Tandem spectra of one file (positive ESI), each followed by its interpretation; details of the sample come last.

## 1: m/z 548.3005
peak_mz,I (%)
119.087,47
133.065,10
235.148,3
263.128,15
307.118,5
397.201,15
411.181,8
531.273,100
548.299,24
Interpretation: Ion C33H42NO6+, likely [M+NH4]+ of C33H38O6; structure open. tR 2.1 min.
Peak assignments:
  m/z 119.087 C9H11+
  m/z 133.065 C9H9O+
  m/z 263.128 C15H19O4+
  m/z 307.118 C16H19O6+
  m/z 397.201 C24H29O5+
  m/z 411.181 C24H27O6+
  m/z 531.273 C33H39O6+ (loss of NH3)
  m/z 548.299 precursor

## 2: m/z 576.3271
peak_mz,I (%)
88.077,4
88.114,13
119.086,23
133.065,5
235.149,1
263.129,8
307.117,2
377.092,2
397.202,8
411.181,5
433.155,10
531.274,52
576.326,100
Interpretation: Small ions: 119.086 C9H11+, 88.077 C4H10NO+. tR 2.1 min.

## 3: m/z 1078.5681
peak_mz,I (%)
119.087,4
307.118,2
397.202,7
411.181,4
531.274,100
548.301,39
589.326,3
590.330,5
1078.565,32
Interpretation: Ion formula probably C66H80NO12+. Another ion of the same compound would help confirm this. Much of the strong signal is not assigned to this ion. tR 2.1 min.

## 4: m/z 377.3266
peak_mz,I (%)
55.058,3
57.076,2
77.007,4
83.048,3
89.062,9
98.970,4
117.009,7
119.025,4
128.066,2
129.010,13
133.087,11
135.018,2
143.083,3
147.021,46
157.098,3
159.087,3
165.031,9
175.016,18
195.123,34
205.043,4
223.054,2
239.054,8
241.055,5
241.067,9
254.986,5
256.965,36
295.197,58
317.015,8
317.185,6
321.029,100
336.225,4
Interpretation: Ion formula probably C21H45O5+. tR 2.1 min.

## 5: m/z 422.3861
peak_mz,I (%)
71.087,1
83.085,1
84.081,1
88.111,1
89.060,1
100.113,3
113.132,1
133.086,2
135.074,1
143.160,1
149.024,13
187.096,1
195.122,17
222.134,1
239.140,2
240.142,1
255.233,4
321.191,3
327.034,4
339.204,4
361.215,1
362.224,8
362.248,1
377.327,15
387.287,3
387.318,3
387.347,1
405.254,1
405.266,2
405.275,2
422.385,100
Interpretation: Ion formula probably C23H52NO5+. A better scan would help confirm this. tR 2.2 min.

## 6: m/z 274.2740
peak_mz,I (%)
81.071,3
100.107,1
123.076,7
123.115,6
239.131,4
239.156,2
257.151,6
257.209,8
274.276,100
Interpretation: Ion formula probably C16H36NO2+. tR 2.2 min.

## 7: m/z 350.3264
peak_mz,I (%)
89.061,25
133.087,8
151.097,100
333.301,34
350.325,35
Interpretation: Tentatively 2-[2-(2-tridecoxyethoxy)ethoxy]ethanol, CCCCCCCCCCCCCOCCOCCOCCO or a related isomer (C19H40O4, [M+NH4]+). Class: Organooxygen compounds. tR 2.2 min.
Candidates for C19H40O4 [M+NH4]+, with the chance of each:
  2-[2-(2-tridecoxyethoxy)ethoxy]ethanol, CCCCCCCCCCCCCOCCOCCOCCO: 51%
  other: 49%
Peak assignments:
  m/z 151.097 C6H15O4+
  m/z 333.301 C19H41O4+ (loss of NH3)
  m/z 350.325 precursor

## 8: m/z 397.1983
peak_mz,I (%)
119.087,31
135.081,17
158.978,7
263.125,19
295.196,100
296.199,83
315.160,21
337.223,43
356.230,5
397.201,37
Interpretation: Ion formula probably C24H29O5+. A better scan would help confirm this. Much of the strong signal is not assigned to this ion. tR 2.2 min.

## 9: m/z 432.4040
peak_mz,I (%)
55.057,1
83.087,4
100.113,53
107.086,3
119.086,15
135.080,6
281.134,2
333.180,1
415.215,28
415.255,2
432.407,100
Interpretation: Ion formula probably C25H54NO4+. tR 2.2 min.
Peak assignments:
  m/z 100.113 C6H14N+
  m/z 107.086 C8H11+
  m/z 119.086 C9H11+
  m/z 135.080 C9H11O+
  m/z 432.407 precursor

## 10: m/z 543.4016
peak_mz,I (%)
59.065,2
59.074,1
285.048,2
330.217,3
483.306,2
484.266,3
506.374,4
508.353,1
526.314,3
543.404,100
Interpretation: Ion formula probably C32H56NaO5+. Another ion of the same compound would help confirm this. tR 2.2 min.

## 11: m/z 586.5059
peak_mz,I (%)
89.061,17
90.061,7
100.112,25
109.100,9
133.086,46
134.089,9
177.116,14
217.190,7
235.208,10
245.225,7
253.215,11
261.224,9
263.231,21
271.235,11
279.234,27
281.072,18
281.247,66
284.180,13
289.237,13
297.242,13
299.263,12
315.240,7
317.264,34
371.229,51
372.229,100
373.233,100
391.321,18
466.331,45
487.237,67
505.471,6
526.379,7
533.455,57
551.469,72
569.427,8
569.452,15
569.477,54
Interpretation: Ion formula probably C34H68NO6+. A better scan would help confirm this. tR 2.2 min.

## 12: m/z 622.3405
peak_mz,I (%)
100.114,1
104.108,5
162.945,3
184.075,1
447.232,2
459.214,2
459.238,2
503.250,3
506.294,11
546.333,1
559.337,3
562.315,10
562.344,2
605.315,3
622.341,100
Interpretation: Neutral losses: NH3 to 605.315. Small ions: 104.108 C5H14NO+. Possible markers: 104.108 (choline). tR 2.3 min.

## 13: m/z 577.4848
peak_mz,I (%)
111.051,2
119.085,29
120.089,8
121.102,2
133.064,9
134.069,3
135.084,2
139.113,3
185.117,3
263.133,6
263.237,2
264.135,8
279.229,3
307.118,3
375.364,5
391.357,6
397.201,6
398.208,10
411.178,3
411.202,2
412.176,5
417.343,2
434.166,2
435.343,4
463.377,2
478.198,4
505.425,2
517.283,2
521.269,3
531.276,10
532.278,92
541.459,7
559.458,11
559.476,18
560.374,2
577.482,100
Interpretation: Ion formula C36H65O5+; adduct and structure open. A better scan would help confirm this. tR 2.3 min.

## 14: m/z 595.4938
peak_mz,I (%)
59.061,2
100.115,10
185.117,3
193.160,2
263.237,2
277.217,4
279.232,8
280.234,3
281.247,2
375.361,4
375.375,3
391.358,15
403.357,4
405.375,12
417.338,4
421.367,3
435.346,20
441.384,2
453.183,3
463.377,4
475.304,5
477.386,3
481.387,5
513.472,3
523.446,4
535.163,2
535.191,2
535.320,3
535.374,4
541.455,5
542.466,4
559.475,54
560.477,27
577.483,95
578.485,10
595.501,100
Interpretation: Neutral losses: H2O to 577.483, 2 H2O to 559.475. tR 2.3 min.

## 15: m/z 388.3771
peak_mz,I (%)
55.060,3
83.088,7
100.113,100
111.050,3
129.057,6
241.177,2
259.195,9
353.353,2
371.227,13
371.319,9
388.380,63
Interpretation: Small ions: 100.113 C6H14N+. Candidate ion formulas, none certain: C23H50NO3+ (34% of fragment height). tR 2.3 min.

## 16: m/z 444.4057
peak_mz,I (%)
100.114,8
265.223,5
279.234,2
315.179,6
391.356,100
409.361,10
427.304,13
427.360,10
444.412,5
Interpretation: Candidate ion formulas, none certain: C26H54NO4+ (30% of fragment height). tR 2.3 min.

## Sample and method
Sample origin: Homo sapiens
Method: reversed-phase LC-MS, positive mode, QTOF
Treatment: rest
Clinical group: healthy control
Material: plasma
Study: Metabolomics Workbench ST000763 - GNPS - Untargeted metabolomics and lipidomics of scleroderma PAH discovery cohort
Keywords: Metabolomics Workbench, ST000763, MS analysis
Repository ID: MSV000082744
